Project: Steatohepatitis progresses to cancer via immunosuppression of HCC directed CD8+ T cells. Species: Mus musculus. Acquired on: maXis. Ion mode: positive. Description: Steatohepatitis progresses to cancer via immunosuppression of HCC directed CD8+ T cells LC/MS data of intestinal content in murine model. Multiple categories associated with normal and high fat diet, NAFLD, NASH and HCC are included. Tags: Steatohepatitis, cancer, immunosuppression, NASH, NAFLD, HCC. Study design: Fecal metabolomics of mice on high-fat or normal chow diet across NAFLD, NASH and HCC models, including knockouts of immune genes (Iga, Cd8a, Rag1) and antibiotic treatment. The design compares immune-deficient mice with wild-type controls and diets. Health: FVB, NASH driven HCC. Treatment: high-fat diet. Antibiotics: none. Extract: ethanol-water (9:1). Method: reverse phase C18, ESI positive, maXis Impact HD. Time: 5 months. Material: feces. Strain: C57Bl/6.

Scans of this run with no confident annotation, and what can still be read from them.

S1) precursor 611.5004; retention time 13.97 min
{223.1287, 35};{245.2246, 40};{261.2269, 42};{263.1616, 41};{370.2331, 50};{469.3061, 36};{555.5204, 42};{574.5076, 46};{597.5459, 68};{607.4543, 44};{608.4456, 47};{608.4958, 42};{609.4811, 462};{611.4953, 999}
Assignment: Tentative composition C40H67O4+. This scan alone may not settle the call.

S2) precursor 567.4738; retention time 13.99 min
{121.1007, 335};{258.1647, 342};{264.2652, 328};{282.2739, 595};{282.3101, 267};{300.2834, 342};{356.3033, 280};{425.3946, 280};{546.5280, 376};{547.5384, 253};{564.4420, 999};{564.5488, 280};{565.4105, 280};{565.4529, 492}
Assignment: By mass alone: 121.1007 C9H13+.

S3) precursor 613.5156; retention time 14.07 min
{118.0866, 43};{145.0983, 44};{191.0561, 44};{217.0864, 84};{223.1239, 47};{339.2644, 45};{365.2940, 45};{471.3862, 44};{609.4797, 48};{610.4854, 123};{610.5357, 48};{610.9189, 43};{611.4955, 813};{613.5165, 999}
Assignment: Tentative composition C40H69O4+. This scan alone may not settle the call.

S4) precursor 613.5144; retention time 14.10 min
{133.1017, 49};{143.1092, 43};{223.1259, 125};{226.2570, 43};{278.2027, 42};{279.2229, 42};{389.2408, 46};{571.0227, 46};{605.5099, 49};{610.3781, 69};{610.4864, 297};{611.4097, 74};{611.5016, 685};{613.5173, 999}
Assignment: Tentative composition C40H69O4+. This scan alone may not settle the call.

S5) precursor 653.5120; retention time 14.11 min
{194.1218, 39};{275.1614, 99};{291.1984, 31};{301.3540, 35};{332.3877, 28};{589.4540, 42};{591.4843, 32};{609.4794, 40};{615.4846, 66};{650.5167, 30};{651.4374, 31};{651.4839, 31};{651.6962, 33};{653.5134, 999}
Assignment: Tentative composition C40H70NaO5+. Another ion of the same compound would help confirm this.

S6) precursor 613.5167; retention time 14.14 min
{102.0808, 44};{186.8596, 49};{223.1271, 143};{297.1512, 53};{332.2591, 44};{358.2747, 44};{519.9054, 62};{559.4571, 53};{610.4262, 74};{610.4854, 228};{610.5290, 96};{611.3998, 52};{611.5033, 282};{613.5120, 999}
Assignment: Tentative composition C40H69O4+. This scan alone may not settle the call.

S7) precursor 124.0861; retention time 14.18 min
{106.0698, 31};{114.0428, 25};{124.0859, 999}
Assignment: The ion is C6H10N3+. This scan alone may not settle the call.

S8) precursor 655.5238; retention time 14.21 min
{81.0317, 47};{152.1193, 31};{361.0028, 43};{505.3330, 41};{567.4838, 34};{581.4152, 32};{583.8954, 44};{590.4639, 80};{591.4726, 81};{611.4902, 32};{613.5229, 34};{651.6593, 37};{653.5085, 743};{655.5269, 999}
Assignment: Tentative composition C40H72NaO5+. This scan alone may not settle the call.

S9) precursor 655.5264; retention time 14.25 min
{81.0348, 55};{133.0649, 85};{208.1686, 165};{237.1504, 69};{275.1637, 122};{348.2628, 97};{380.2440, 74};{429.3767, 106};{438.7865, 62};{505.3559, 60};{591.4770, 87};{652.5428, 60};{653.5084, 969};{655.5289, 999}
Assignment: Tentative composition C40H72NaO5+. This scan alone may not settle the call.

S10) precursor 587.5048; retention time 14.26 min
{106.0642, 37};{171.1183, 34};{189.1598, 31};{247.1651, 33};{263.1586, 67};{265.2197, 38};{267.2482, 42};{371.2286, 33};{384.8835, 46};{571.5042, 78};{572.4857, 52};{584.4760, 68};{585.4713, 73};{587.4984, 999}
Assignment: Tentative composition C38H67O4+. This scan alone may not settle the call.

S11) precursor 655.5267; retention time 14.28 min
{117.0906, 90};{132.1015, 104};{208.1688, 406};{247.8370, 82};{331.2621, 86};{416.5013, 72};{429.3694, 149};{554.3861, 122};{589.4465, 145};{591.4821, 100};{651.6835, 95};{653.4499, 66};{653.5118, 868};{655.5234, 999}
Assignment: Tentative composition C40H72NaO5+. This scan alone may not settle the call.

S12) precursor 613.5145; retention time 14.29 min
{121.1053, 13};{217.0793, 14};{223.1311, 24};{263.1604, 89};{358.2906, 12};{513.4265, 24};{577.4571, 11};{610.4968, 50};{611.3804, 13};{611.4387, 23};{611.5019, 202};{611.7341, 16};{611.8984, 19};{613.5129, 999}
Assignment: Tentative composition C40H69O4+. This scan alone may not settle the call.

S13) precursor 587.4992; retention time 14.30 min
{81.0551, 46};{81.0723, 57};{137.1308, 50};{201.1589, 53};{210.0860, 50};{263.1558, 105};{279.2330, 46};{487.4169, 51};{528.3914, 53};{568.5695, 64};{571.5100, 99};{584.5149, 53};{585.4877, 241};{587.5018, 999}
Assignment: Tentative composition C38H67O4+. This scan alone may not settle the call.

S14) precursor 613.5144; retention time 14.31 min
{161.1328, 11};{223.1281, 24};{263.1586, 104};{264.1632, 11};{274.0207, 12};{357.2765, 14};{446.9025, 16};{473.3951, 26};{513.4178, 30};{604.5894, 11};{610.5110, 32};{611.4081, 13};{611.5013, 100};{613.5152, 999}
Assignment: Tentative composition C40H69O4+. This scan alone may not settle the call.

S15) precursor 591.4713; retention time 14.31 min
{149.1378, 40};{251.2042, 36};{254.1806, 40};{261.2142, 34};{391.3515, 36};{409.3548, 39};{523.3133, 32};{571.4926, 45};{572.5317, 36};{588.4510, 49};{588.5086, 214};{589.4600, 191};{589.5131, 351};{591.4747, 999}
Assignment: By mass alone: 149.1378 C5H17N4O+.
